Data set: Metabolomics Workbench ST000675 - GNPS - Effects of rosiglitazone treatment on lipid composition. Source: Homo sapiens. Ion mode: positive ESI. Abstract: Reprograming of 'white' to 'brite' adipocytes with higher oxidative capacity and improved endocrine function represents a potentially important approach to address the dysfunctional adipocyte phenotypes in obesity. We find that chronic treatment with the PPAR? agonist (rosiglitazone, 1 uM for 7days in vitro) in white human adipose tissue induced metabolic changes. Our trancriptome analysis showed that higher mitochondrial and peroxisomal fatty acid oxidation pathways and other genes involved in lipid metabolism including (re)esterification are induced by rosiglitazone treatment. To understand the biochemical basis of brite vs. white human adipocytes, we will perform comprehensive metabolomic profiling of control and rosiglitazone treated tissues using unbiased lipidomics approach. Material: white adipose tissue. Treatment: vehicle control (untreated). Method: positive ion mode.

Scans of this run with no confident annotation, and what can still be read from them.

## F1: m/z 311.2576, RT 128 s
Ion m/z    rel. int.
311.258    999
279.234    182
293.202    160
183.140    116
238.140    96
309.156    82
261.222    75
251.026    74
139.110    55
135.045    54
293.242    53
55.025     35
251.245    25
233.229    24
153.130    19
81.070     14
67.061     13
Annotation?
Neutral losses: CH4O to 279.234. Low-mass fragments fit 81.070 C6H9+.

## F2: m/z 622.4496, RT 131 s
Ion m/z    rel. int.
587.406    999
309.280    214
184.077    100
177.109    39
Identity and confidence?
Peaks explained: 309.280 C20H37O2+, 184.077 C12H10NO+. Tentative composition C32H64NO10+.

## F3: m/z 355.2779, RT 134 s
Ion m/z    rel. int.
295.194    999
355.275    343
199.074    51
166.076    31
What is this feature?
The ion is C19H40NaO4+. This ion alone may not settle the call.

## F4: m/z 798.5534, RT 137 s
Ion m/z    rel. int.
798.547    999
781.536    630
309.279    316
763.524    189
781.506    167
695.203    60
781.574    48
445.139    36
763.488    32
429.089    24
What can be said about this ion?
Neutral losses: NH3 to 781.536, H2O + NH3 to 763.524.

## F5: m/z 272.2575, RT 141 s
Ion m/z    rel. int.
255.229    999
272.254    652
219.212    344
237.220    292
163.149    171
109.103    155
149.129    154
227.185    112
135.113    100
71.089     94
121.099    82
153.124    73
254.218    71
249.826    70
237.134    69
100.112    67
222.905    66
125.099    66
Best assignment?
Low-mass fragments fit 100.112 C6H14N+.

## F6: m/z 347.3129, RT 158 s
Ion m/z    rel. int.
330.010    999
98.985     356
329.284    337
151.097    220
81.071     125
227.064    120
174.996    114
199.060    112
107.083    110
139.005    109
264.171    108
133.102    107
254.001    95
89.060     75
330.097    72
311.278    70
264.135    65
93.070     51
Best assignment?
Tentative composition C20H43O4+. This ion alone may not settle the call.

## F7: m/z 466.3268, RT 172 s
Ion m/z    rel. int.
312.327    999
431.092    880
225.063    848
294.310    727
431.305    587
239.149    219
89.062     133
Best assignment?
Tentative composition C23H49NO6P+.

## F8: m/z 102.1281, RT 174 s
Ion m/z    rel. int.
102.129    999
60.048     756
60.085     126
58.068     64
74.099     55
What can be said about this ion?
Tentative composition C6H16N+.

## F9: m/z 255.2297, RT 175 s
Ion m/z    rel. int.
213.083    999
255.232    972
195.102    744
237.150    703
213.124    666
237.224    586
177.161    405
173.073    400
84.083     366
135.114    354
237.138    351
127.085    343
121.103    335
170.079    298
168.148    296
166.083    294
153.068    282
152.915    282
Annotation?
Unassigned.

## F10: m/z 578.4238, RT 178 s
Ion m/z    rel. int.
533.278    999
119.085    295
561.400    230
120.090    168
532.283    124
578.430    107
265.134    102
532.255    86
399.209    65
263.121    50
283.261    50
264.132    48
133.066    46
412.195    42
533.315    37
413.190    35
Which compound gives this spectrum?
Neutral losses: NH3 to 561.400. Low-mass fragments fit 119.085 C9H11+.

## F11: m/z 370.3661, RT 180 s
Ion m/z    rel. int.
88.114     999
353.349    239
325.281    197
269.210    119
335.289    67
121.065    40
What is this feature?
Tentative composition C23H48NO2+. The call may need more than this one scan. Much of the strong signal is not assigned to this ion.

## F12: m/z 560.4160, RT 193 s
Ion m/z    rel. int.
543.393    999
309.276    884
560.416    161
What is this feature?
Neutral losses: NH3 to 543.393. Candidate ion formulas, none certain: C36H54N3O2+ (score 0.11, explains 80%).

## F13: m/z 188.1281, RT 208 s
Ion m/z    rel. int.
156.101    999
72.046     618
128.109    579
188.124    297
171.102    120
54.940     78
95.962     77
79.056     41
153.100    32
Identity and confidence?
Neutral losses: NH3 to 171.102, C2H4O2 to 128.109.

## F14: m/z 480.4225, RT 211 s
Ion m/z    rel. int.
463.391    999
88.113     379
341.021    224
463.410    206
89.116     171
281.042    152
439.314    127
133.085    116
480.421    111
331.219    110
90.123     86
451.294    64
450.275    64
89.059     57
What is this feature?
Low-mass fragments fit 89.059 C4H9O2+, 88.113 C5H14N+.

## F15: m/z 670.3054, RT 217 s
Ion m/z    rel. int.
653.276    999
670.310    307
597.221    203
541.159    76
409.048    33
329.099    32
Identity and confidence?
Candidate ion formulas, none certain: C38H44N3O8+ (score 0.18, explains 80%).

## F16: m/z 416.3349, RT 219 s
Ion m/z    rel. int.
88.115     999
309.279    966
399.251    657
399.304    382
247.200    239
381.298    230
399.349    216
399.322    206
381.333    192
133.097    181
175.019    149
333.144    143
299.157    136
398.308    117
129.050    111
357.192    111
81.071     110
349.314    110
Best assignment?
Low-mass fragments fit 133.097 C5H13N2O2+, 81.071 C6H9+.

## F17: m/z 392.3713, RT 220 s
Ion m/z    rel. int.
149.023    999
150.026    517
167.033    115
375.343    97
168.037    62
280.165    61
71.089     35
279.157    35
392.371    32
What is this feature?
Tentative composition C22H50NO4+. The call may need more than this one scan.

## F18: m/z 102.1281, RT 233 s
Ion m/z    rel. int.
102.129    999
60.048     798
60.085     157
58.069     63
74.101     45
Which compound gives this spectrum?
Tentative composition C6H16N+.

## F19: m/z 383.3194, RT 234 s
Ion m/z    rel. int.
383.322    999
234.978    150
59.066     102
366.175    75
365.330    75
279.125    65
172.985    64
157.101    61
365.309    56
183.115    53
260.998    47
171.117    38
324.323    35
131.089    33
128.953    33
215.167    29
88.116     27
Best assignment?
Low-mass fragments fit 171.117 C13H15+, 157.101 C12H13+.

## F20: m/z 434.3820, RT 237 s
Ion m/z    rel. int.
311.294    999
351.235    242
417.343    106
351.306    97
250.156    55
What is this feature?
Tentative composition C24H52NO5+.

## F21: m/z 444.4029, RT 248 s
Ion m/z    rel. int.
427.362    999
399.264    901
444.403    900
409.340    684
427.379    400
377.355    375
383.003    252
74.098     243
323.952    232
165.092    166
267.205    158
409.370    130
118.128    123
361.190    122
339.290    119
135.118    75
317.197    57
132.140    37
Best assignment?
Neutral losses: NH3 to 427.379, H2O + NH3 to 409.370. Assigned ions: 427.379 C26H51O4+, 409.370 C26H49O3+, 165.092 C10H13O2+, 135.118 C10H15+. Tentative composition C26H54NO4+.

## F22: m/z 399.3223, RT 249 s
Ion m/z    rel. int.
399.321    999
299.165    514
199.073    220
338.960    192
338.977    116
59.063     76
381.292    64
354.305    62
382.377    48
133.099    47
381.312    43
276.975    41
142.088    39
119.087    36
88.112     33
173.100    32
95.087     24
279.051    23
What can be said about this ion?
Neutral losses: CH3NO to 354.305. Low-mass fragments fit 142.088 C7H12NO2+, 88.112 C5H14N+.

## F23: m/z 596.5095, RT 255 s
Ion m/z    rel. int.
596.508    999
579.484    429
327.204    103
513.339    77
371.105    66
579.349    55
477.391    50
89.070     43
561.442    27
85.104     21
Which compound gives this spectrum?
Neutral losses: NH3 to 579.484. Low-mass fragments fit 89.070 C3H9N2O+.

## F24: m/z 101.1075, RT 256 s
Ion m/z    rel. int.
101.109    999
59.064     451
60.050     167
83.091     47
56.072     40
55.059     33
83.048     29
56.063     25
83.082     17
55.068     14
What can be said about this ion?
Tentative composition C5H13N2+. The call may need more than this one scan.

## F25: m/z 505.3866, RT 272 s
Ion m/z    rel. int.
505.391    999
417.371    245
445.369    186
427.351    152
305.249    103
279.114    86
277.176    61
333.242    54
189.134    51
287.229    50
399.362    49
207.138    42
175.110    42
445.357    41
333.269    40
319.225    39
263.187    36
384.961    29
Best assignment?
Neutral losses: C2H4O2 to 445.369. Tentative composition C31H53O5+. Confidence 0.79.
